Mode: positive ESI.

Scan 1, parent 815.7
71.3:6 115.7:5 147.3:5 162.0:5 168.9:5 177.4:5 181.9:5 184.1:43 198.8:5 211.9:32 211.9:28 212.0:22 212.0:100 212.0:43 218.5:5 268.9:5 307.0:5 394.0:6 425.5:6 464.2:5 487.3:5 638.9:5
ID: Tentative composition C47H94N2O6P+. The selected precursor is its M+2 isotope peak. It comes off at 8.1 min.

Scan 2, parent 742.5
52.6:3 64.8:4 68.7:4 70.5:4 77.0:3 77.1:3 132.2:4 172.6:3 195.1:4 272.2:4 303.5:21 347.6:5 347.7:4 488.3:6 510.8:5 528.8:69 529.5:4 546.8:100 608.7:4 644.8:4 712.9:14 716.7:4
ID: Tentative composition C41H77NO8P+. The call may need more than this one scan. It comes off at 15.7 min.

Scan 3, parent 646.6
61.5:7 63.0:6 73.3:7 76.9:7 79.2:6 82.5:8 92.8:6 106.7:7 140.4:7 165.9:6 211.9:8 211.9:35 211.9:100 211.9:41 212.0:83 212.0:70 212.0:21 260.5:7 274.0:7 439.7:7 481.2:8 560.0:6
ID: Likely inorganic or metal-containing ion. A better scan would help confirm this. Estimated probability 0.78. It comes off at 17.2 min.

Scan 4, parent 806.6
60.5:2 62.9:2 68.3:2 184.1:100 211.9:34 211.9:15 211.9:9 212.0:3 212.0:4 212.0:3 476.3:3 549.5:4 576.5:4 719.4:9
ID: C46H81NO8P+; most likely C46H80NO8P as [M+H]+. No structure assigned. Class: Glycerophospholipids. A better scan would help confirm this. Estimated probability 0.93. It comes off at 11.5 min.

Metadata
Organism: Saccharomyces cerevisiae
Mass spectrometer: Q Exactive
Material: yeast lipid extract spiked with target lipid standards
Method: LC-MS PRM, Q Exactive HF, C18 reverse phase
Title: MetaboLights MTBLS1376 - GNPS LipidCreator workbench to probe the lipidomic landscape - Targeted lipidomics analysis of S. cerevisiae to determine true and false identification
